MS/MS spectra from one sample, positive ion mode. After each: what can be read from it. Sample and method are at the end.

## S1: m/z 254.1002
81.0712 2
84.9609 2
86.0613 4
87.0446 59 C4H7O2+
88.0484 1
95.0867 2
101.0601 11 C5H9O2+
109.1026 4
123.1180 2
172.0968 100 C8H14NO3+
173.1004 11
186.1124 11 C9H16NO3+
194.0791 7 C8H13NNaO3+
195.1398 2
232.9287 8
237.1509 2
250.9423 6
254.0996 12 C10H17NNaO5+ (precursor)
What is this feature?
Tentatively 2-[acetyl(2-acetyloxyethyl)amino]ethyl acetate, CC(=O)OCCN(CCOC(C)=O)C(C)=O (C10H17NO5, [M+Na]+). Retention 4.0 min.
Ranked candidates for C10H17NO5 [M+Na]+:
  64% 2-[acetyl(2-acetyloxyethyl)amino]ethyl acetate, CC(=O)OCCN(CCOC(C)=O)C(C)=O
  36% other

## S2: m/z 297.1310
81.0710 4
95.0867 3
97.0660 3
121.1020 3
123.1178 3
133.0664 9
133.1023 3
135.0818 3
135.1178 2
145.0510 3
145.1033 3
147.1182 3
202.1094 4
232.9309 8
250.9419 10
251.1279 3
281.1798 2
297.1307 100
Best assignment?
Ion formula probably C13H22NaO6+. The call may need more than this one scan. Retention 4.0 min.

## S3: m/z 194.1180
81.0711 3
89.0610 3
93.0712 2
95.0502 2
107.0507 3
109.9603 5
113.9640 7
131.9759 5
135.0441 59 C8H7O2+
135.1184 5
136.0474 7
145.0286 6
149.9632 3
150.0549 13 C8H8NO2+
162.0570 6
177.0548 7
178.0524 19
194.1176 100 C11H16NO2+ (precursor)
Which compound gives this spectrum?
Likely formula C11H15NO2 ([M+H]+, ion C11H16NO2+). Retention 3.8 min.

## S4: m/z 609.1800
85.0298 34
299.0551 93 C16H11O6+
300.0623 9
303.0550 37 C8H15O12+
315.0495 63 C16H11O7+
316.0574 11 C16H12O7+•
329.0712 31 C10H17O12+
339.0923 50 C12H19O11+
340.0939 17
367.0804 54 C20H15O7+
395.0757 100
396.0882 34
413.0863 80 C21H17O9+
414.0953 9
427.1099 23 C15H23O14+
431.0954 47
432.1060 10 C21H20O10+•
445.1196 9 C15H25O15+
Identity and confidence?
Composition C28H33O15+; not identified further. Retention 4.0 min.

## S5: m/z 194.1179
89.0610 3
107.0504 3 C7H7O+
109.9602 5
113.9652 6
121.1025 1
131.9761 5
135.0441 50 C8H7O2+
135.1185 3
136.0491 6
145.0303 3
149.9635 3
150.0551 13 C8H8NO2+
164.0712 2
170.9741 1
172.9790 2
177.0549 5
178.0497 18
194.1176 100 C11H16NO2+ (precursor)
Identity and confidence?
Likely formula C11H15NO2 ([M+H]+, ion C11H16NO2+). Retention 3.9 min.

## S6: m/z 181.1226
81.0705 4 C6H9+
83.0498 4 C5H7O+
90.9482 3
93.0703 4 C7H9+
95.0860 6 C7H11+
107.0859 9 C8H11+
113.9639 39
121.1015 7 C9H13+
125.0599 10 C7H9O2+
131.9743 20
135.1168 18 C10H15+
141.9586 6
145.1013 5 C11H13+
159.9692 10
163.0412 3
163.1117 20 C11H15O+
164.1153 4
181.1222 100 C11H17O2+ (precursor)
Which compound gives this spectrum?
Likely formula C11H16O2 ([M+H]+, ion C11H17O2+). Retention 3.9 min.

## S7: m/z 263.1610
79.0557 2
81.0709 2
86.0613 7
87.0447 12 C4H7O2+
93.0706 2
95.0869 2
107.0866 2
119.0873 2
121.1023 2
135.0819 2
155.0714 3
158.0811 100 C7H12NO3+
159.0866 9
172.0968 18 C8H14NO3+
173.0829 2
173.1005 2
218.1044 2
245.1566 2
What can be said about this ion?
Ion formula probably C11H23N2O5+. Retention 4.0 min.
Ranked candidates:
  6% NCCOCCOCCNC(=O)CCCC(=O)O as [M+H]+
  6% 2-(butanoylamino)-5-ethoxy-5-oxopentanoic acid, CCCC(=O)NC(CCC(=O)OCC)C(=O)O as [M+NH4]+
  88% other

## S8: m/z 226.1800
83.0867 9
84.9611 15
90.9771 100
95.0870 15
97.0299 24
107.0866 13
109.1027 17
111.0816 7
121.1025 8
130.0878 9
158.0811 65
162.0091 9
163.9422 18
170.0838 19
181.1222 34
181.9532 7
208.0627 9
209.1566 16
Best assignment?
Composition C13H24NO2+; not identified further. This scan alone may not settle the call. Much of the strong signal is not assigned to this ion. Retention 3.9 min.

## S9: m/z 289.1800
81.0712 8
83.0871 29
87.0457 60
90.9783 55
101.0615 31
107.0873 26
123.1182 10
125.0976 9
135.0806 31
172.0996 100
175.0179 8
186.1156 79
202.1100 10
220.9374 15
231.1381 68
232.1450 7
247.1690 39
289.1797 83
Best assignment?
Ion formula probably C18H25O3+. The call may need more than this one scan. Much of the strong signal is not assigned to this ion. Retention 4.0 min.

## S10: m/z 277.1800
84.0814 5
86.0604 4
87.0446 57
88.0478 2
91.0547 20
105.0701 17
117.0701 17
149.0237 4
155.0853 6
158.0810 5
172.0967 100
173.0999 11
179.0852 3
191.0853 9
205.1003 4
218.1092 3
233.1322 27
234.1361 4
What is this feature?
Low-mass fragments fit 117.0701 C9H9+, 105.0701 C8H9+, 91.0547 C7H7+, 87.0446 C4H7O2+. Possible markers: 91.0547 (benzyl or tropylium). Retention 3.9 min.

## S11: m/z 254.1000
86.0615 5
87.0446 61 C4H7O2+
88.0486 4
101.0603 9 C5H9O2+
107.0862 2
109.1027 2
121.1022 3
135.1176 3
172.0762 4
172.0967 100 C8H14NO3+
173.1002 11
176.9397 2
186.1123 11 C9H16NO3+
194.0815 6 C10H12NO3+
204.9342 3
232.9279 7
250.9424 5
254.0998 12 C10H17NNaO5+ (precursor)
Best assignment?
Tentatively 2-[acetyl(2-acetyloxyethyl)amino]ethyl acetate, CC(=O)OCCN(CCOC(C)=O)C(C)=O (C10H17NO5, [M+Na]+). Retention 3.9 min.
Ranked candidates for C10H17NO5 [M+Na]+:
  63% 2-[acetyl(2-acetyloxyethyl)amino]ethyl acetate, CC(=O)OCCN(CCOC(C)=O)C(C)=O
  37% other

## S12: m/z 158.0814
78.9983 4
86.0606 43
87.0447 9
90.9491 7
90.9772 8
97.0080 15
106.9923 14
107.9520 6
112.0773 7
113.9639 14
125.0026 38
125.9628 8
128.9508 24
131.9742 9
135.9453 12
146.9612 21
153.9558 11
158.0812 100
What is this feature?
Ion formula probably C7H12NO3+. Another ion of the same compound would help confirm this. Retention 3.9 min.

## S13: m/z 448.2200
79.0553 6 C6H7+
81.0705 100 C6H9+
82.0746 7
95.0863 15 C7H11+
97.0299 22
117.0713 12
119.0858 31 C9H11+
125.0979 9
127.0392 26 C6H7O3+
133.0656 6 C9H9O+
135.0805 15 C9H11O+
137.1325 32 C10H17+
155.0704 21 C8H11O3+
189.1151 10 C12H15NO+•
227.1313 9
245.1385 22 C12H21O5+
287.0583 4
433.2073 28
What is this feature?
Ion formula probably C20H34NO10+. This scan alone may not settle the call. Retention 4.0 min.

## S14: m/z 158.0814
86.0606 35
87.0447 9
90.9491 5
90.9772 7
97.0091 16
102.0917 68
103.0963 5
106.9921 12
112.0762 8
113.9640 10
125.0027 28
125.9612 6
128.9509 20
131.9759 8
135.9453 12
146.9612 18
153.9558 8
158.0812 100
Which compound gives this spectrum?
Ion formula probably C7H12NO3+. Another ion of the same compound would help confirm this. Retention 4.0 min.

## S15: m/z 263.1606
81.0710 3
83.0866 2
86.0614 7
87.0446 13 C4H7O2+
90.9777 2
93.0711 2
95.0864 2
109.1026 2
119.0863 2
121.1020 2
123.1180 2
158.0812 100 C7H12NO3+
158.9971 2
159.0863 9
172.0994 17 C11H12N2+•
173.0834 2
189.1656 1
205.0857 2
Identity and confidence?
Ion formula probably C11H23N2O5+. Retention 3.9 min.
Ranked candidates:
  6% NCCOCCOCCNC(=O)CCCC(=O)O as [M+H]+
  6% 2-(butanoylamino)-5-ethoxy-5-oxopentanoic acid, CCCC(=O)NC(CCC(=O)OCC)C(=O)O as [M+NH4]+
  88% other

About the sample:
Species: Zea mays
Instrument: Q-Exactive
Method: Q-Exactive LC-MS/MS
Health: infected
Title: 3D-Maize I
Accession: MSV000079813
